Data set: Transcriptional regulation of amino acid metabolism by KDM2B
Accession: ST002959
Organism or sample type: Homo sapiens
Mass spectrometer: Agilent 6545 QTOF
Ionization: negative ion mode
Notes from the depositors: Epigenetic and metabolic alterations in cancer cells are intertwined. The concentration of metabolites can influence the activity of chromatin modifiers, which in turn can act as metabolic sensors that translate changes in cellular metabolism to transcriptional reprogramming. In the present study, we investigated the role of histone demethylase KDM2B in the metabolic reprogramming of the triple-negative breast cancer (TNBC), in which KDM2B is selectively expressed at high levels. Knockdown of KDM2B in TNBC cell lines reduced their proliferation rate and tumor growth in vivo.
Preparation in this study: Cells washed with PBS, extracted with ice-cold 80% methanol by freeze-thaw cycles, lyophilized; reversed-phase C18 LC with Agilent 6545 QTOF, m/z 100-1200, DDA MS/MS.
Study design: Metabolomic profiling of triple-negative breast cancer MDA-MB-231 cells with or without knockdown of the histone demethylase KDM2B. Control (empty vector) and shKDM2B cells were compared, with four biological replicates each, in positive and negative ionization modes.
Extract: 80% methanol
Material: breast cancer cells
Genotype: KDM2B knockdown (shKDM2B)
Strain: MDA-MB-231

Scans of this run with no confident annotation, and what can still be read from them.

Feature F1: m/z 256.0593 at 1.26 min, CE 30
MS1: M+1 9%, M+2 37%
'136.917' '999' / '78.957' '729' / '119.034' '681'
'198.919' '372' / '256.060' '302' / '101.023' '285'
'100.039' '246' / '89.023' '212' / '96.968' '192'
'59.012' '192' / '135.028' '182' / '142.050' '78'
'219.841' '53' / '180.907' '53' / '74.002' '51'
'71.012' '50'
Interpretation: Best ion formula, uncertain: C8H15ClNO6-.

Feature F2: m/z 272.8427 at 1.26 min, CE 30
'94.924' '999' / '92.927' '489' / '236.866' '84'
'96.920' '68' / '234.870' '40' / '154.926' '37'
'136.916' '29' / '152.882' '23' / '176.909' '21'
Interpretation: Likely inorganic or metal-containing ion. (p = 0.80)

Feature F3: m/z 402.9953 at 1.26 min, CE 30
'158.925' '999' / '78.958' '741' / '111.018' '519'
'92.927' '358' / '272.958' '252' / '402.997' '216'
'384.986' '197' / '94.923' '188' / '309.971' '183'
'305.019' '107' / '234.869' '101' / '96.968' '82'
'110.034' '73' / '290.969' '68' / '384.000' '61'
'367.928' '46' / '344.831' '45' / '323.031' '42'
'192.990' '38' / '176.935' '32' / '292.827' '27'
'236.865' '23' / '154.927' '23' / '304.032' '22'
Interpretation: [M-H]- of C9H14N2O12P2, probably Uridine 5'-diphosphate, O=c1ccn(C2OC(COP(=O)(O)OP(=O)(O)O)C(O)C2O)c(=O)[nH]1.

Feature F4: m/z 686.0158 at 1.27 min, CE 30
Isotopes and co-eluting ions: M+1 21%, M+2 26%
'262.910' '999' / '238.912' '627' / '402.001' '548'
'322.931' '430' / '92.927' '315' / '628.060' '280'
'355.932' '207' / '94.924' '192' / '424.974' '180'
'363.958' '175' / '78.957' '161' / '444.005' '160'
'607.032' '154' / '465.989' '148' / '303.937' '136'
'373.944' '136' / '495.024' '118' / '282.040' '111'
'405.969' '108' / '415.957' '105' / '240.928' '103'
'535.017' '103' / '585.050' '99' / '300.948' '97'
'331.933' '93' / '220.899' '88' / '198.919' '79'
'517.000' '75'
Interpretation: Likely inorganic or metal-containing ion. (p = 0.80)

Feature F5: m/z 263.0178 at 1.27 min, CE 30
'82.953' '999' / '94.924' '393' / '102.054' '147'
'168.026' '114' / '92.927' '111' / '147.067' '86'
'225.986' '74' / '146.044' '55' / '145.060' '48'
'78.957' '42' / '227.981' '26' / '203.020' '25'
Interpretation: Likely inorganic or metal-containing ion. (p = 0.80)

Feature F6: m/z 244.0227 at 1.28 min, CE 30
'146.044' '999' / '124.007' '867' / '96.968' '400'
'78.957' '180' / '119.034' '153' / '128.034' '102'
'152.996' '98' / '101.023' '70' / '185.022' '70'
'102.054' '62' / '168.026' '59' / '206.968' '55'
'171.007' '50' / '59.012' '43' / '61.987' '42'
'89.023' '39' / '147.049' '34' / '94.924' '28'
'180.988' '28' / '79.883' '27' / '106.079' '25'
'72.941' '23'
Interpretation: Precursor loses H3PO4 to 146.044. Best ion formula, uncertain: C5H11NO8P-. A better scan would help confirm this. (p = 0.70)

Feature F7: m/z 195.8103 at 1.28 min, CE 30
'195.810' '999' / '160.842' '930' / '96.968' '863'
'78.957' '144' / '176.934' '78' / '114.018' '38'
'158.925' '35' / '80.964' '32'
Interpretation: Likely inorganic or metal-containing ion. (p = 0.80)

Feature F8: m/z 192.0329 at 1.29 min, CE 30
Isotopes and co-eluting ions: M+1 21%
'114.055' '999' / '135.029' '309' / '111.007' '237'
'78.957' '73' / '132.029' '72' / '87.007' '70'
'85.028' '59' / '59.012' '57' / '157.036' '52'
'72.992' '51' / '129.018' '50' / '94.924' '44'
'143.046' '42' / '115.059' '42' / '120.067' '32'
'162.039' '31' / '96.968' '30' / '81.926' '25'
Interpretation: Unassigned.
